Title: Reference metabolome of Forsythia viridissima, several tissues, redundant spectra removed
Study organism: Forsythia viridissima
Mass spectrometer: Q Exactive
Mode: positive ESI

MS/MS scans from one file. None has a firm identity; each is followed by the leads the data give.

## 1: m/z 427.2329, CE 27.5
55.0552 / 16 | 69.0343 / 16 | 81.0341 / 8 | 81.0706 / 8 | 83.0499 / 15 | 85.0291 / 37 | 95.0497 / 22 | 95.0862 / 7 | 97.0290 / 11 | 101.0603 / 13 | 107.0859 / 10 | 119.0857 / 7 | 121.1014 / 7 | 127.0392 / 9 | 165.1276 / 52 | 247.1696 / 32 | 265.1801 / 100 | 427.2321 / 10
Mass differences fit C6H10O5 to 265.1801, C6H12O6 to 247.1696. C22H35O8+; most likely C22H34O8 as [M+H]+. No structure assigned.

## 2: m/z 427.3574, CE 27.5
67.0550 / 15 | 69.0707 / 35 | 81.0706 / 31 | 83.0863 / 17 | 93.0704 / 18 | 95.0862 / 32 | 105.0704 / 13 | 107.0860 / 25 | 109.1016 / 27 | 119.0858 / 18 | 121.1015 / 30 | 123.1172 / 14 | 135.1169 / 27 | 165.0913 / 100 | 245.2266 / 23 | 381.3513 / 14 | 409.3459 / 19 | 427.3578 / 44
Best ion formula, uncertain: C29H47O2+.
Candidates for C29H46O2 [M+H]+, with the chance of each: 44% CC(C)=CCCC(C)=CCCC(C)CCCC1(C)CCc2c(C)c(O)c(C)c(C)c2O1 | 56% something else

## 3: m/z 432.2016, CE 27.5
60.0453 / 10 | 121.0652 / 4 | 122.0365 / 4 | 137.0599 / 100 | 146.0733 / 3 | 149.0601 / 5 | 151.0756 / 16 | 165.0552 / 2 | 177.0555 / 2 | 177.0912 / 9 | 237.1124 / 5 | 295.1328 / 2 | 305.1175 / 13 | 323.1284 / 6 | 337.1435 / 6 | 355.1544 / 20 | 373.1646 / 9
C23H30NO7+; most likely C23H26O7 as [M+NH4]+. No structure assigned.
Candidates for C23H26O7 [M+NH4]+, with the chance of each: 49% COc1ccc(CC2COC(=O)C2Cc2ccc(OC(C)=O)c(OC)c2)cc1OC | 51% something else

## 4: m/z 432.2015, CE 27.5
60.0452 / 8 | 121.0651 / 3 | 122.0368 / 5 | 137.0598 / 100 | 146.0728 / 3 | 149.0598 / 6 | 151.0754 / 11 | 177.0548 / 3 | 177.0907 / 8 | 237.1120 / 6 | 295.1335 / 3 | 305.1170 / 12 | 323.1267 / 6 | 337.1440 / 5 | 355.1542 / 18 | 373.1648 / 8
C23H30NO7+; most likely C23H26O7 as [M+NH4]+. No structure assigned.
Candidates for C23H26O7 [M+NH4]+, with the chance of each: 49% COc1ccc(CC2COC(=O)C2Cc2ccc(OC(C)=O)c(OC)c2)cc1OC | 51% something else

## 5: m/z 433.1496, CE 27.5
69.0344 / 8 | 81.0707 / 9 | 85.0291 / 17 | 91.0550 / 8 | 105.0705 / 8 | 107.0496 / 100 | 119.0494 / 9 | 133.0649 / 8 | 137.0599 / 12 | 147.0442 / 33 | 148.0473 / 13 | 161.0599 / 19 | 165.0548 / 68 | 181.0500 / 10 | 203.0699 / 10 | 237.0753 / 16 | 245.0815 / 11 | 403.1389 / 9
C22H25O9+; most likely C22H24O9 as [M+H]+. No structure assigned.

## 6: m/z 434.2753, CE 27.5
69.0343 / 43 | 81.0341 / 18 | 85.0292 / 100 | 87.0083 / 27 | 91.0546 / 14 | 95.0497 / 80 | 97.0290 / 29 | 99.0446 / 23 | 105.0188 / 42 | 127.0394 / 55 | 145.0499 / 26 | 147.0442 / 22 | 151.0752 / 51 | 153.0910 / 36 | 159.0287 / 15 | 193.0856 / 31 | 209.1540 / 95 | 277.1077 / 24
Low-mass fragments fit 145.0499 C6H9O4+, 127.0394 C6H7O3+, 105.0188 C3H5O4+, 99.0446 C5H7O2+, 97.0290 C5H5O2+, 95.0497 C6H7O+, 87.0083 C3H3O3+, 81.0341 C5H5O+.

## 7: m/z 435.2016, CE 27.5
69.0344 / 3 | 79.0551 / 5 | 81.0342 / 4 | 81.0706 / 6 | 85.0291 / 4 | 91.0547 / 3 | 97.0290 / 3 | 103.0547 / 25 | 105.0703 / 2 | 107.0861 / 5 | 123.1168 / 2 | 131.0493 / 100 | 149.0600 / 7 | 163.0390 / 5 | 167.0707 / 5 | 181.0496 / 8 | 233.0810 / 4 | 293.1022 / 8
C23H31O8+; most likely C23H30O8 as [M+H]+. No structure assigned.

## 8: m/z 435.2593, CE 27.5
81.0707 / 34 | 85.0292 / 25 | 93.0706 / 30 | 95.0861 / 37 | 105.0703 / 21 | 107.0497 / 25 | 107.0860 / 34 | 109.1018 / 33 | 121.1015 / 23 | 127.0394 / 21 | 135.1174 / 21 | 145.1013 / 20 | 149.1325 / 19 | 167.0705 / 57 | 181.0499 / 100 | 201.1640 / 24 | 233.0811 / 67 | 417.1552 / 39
C21H39O9+; most likely C21H38O9 as [M+H]+. No structure assigned.

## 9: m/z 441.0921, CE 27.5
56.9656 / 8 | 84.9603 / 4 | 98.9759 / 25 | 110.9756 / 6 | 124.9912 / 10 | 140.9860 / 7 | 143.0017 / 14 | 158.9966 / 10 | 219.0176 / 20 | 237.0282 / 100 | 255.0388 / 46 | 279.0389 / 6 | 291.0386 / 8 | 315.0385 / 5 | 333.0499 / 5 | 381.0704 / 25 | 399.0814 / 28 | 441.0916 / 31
Likely metal adduct ion.

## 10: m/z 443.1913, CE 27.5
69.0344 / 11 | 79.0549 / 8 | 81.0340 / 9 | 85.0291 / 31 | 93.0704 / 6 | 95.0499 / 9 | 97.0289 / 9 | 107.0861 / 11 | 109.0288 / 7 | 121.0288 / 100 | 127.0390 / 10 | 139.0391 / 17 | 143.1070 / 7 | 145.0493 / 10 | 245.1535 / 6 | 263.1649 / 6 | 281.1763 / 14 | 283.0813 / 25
Best ion formula, uncertain: C21H31O10+.

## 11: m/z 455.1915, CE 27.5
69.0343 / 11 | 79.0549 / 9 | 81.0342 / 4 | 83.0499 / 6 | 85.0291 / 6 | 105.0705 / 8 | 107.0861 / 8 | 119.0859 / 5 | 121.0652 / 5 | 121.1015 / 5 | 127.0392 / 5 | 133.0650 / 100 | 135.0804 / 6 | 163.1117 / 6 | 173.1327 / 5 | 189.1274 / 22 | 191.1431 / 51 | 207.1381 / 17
Best ion formula, uncertain: C22H31O10+.

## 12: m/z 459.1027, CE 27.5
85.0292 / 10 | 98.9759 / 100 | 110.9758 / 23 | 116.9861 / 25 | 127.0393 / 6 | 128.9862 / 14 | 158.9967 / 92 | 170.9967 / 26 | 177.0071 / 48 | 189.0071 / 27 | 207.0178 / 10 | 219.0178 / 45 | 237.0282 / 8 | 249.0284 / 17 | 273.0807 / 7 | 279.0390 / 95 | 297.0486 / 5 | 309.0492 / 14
Mass differences fit C6H12O6 to 279.0390. Low-mass fragments fit 127.0393 C6H7O3+.

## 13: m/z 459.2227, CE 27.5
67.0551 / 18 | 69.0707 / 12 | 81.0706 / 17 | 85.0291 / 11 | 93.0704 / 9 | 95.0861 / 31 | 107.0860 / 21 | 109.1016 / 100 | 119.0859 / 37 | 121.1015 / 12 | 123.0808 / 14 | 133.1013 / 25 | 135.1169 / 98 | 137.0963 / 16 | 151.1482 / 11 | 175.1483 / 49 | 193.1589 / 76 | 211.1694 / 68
Mass differences fit C12H20O10 to 135.1169. [M+H]+ of C22H34O10; a weak lead is CC1=CC(=O)CC(C)(C)C1CCC(C)OC1OC(COC(=O)CC(=O)O)C(O)C(O)C1O or something close to it. Class: Fatty Acyls.
Candidates for C22H34O10 [M+H]+, with the chance of each: 69% CC1=CC(=O)CC(C)(C)C1CCC(C)OC1OC(COC(=O)CC(=O)O)C(O)C(O)C1O | 31% something else

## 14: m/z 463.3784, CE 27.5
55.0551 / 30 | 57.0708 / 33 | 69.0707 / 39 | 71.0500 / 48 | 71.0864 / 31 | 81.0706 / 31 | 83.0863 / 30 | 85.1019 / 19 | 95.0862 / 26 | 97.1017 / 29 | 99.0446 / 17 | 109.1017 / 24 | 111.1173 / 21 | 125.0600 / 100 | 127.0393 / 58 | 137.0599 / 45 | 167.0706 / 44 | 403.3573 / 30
Mass differences fit C2H4O2 to 403.3573. C29H51O4+; most likely C29H50O4 as [M+H]+. No structure assigned.
Candidates for C29H50O4 [M+H]+, with the chance of each: 25% Alpha-Tocospiro A, CC(=O)C1(O)C(C)=C(C)C(=O)C12CCC(C)(CCCC(C)CCCC(C)CCCC(C)C)O2 | 18% CC(=O)C12OC(C)(CCCC(C)CCCC(C)CCCC(C)C)CCC1(O)C(=O)C(C)=C2C | 15% CC1=C(C)C(=O)C2(CCC(C)(O)CCCC(C)CCCC(C)CCCC(C)C)OC2(C)C1=O | 42% something else

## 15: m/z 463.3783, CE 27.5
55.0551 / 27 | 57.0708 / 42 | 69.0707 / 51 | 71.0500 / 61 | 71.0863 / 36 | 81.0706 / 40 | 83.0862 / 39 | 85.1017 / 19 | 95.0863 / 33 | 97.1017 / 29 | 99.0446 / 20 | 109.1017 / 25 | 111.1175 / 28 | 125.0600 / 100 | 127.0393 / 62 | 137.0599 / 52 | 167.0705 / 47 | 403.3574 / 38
Mass differences fit C2H4O2 to 403.3574. C29H51O4+; most likely C29H50O4 as [M+H]+. No structure assigned.
Candidates for C29H50O4 [M+H]+, with the chance of each: 25% Alpha-Tocospiro A, CC(=O)C1(O)C(C)=C(C)C(=O)C12CCC(C)(CCCC(C)CCCC(C)CCCC(C)C)O2 | 18% CC(=O)C12OC(C)(CCCC(C)CCCC(C)CCCC(C)C)CCC1(O)C(=O)C(C)=C2C | 15% CC1=C(C)C(=O)C2(CCC(C)(O)CCCC(C)CCCC(C)CCCC(C)C)OC2(C)C1=O | 42% something else

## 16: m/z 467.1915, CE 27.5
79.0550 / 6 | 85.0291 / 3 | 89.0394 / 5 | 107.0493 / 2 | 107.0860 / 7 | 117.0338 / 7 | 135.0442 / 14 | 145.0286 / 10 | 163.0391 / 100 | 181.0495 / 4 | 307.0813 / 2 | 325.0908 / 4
C23H31O10+; most likely C23H30O10 as [M+H]+. No structure assigned. Class: Cinnamic acids and derivatives.
Candidates, with the chance of each: 6% O=C(C=Cc1ccc(O)c(O)c1)OCC1OC(OCCC2(O)CC=CCC2)C(O)C(O)C1O as [M+H]+ (in silico) | 4% O=C(C=Cc1ccc(O)c(O)c1)OCC1OC(OCCC2(O)CCC(O)CC2)C(O)C(O)C1O as [M+H-H2O]+ (in silico) | 90% something else

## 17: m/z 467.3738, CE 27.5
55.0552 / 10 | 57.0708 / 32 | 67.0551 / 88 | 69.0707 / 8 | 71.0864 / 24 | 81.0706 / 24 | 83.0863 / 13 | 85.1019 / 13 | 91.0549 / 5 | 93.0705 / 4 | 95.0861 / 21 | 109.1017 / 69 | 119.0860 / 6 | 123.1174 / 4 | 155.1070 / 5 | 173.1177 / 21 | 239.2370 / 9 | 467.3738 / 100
Best ion formula, uncertain: C28H51O5+.

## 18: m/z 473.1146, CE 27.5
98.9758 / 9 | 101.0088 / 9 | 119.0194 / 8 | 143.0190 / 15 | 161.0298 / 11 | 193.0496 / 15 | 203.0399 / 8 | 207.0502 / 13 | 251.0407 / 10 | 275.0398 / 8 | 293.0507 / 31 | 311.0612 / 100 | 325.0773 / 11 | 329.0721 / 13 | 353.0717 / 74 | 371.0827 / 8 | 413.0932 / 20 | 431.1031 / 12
Mass differences fit C2H4O2 to 413.0932, C6H10O5 to 311.0612, C6H12O6 to 293.0507.

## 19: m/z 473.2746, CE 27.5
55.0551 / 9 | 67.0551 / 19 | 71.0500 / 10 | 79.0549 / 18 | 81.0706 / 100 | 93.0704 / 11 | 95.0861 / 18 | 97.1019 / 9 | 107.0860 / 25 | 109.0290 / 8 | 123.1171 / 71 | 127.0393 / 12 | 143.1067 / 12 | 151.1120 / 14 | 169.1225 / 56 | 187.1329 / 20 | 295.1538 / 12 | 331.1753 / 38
Best ion formula, uncertain: C24H41O9+.

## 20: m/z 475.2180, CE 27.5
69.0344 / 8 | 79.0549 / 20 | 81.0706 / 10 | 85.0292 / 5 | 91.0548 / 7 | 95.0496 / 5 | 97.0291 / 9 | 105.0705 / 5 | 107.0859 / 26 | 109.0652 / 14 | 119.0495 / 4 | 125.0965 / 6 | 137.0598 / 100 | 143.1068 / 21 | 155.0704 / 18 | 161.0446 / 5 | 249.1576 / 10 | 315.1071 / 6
Best ion formula, uncertain: C22H35O11+.

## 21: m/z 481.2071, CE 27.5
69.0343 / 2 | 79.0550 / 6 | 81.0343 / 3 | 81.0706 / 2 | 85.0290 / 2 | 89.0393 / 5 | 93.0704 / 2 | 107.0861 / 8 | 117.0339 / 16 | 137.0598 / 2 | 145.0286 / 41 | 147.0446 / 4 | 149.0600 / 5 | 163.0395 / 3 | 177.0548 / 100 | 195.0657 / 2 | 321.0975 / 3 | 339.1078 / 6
Low-mass fragments fit 107.0861 C8H11+. Ranked ion formulas (unconfirmed): C24H33O10+ (87% of fragment height). Top candidate: [M+H]+ of C24H32O10.

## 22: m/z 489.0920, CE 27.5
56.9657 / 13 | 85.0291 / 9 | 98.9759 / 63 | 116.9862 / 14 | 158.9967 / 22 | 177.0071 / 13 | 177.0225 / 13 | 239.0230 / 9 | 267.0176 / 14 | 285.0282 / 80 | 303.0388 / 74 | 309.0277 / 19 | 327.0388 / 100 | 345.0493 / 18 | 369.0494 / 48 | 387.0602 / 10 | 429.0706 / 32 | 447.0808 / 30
Likely metal adduct ion.

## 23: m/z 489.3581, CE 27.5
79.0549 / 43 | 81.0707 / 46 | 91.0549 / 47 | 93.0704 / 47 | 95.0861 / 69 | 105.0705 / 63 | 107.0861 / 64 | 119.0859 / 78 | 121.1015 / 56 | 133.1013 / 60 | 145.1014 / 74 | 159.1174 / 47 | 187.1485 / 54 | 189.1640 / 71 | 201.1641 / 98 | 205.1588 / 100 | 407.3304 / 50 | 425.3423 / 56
Mass differences fit CH2O2 + H2O to 425.3423. C30H49O5+; most likely C30H48O5 as [M+H]+. No structure assigned. Class: Prenol lipids.
Candidates for C30H48O5 [M+H]+, with the chance of each: 11% euscaphic acid, CC1CCC2(C(=O)O)CCC3(C)C(=CCC4C5(C)CC(O)C(O)C(C)(C)C5CCC43C)C2C1(C)O | 9% Asiatic Acid, CC1CCC2(C(=O)O)CCC3(C)C(=CCC4C5(C)CC(O)C(O)C(C)(CO)C5CCC43C)C2C1C | 5% CC1CC(C(=O)O)C2CCC3(C)C(=CCC4C5(C)CC(O)C(O)C(C)(CO)C5CCC43C)C2C1C | 3% CC1CCC2(C(=O)O)CCC3(C)C(=CCC4C5(C)CCC(O)(O)C(C)(CO)C5CCC43C)C2C1C | 3% arjunic acid, CC1(C)CCC2(C(=O)O)CCC3(C)C(=CCC4C5(C)CC(O)C(O)C(C)(C)C5CCC43C)C2C1O | 69% something else

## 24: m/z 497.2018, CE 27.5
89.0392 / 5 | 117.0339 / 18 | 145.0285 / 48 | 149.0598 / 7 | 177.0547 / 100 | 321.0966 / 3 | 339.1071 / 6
[M+H]+ of C24H32O11; a weak lead is COc1cc(C=CC(=O)OCC2OC(OCCC3(O)CCC(=O)CC3)C(O)C(O)C2O)ccc1O or something close to it. Class: Cinnamic acids and derivatives.
Candidates for C24H32O11 [M+H]+, with the chance of each: 58% COc1cc(C=CC(=O)OCC2OC(OCCC3(O)CCC(=O)CC3)C(O)C(O)C2O)ccc1O | 42% something else

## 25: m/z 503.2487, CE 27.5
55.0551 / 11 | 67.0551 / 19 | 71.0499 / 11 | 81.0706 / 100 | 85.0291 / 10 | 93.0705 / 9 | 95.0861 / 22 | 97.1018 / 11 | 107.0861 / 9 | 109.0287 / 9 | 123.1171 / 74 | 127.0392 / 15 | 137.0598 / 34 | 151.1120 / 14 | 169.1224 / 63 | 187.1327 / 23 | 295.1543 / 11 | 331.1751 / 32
C24H39O11+; most likely C24H38O11 as [M+H]+. No structure assigned.
